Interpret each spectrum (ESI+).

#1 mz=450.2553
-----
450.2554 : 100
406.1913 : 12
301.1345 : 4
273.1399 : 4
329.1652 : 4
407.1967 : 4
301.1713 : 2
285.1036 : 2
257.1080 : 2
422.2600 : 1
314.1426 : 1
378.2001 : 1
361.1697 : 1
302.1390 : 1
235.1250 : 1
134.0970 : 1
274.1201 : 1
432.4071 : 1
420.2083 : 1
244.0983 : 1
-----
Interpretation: Tentative composition C30H32N3O+. Observed at 19.4 min.

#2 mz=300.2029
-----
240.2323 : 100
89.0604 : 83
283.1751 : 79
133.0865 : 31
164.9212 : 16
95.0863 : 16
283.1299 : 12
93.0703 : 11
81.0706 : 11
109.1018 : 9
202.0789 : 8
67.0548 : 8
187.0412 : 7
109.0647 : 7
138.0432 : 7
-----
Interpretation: The ion is C12H30NO7+. Observed at 19.4 min.

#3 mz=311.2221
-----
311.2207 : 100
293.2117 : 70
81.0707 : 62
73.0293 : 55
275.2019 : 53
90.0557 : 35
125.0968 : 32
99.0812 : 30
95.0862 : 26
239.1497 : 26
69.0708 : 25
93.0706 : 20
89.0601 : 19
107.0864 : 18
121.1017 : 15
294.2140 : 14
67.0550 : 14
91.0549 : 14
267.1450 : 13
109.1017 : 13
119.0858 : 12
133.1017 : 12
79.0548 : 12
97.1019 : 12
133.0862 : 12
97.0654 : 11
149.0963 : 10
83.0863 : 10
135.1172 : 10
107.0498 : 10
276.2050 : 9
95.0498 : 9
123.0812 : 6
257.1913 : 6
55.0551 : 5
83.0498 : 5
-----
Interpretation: Neutral losses: H2O to 293.2117, 2 H2O to 275.2019. By mass alone: 135.1172 C10H15+, 133.1017 C10H13+, 133.0862 C6H13O3+, 125.0968 C8H13O+, 123.0812 C8H11O+, 121.1017 C9H13+, 119.0858 C9H11+, 109.1017 C8H13+, 107.0864 C8H11+, 107.0498 C7H7O+, 99.0812 C6H11O+, 97.1019 C7H13+, 97.0654 C6H9O+, 95.0862 C7H11+, 95.0498 C6H7O+, 93.0706 C7H9+, 91.0549 C7H7+, 90.0557 C3H8NO2+, 89.0601 C4H9O2+, 83.0863 C6H11+, 83.0498 C5H7O+, 81.0707 C6H9+, 79.0548 C6H7+, 73.0293 C3H5O2+, 67.0550 C5H7+. Possible markers: 133.0862 (polyethylene glycol unit), 91.0549 (benzyl or tropylium), 89.0601 (polyethylene glycol unit). Observed at 19.5 min.

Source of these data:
Species: Cyrtopodium glutiniferum
Instrument: Q Exactive Plus
Preparation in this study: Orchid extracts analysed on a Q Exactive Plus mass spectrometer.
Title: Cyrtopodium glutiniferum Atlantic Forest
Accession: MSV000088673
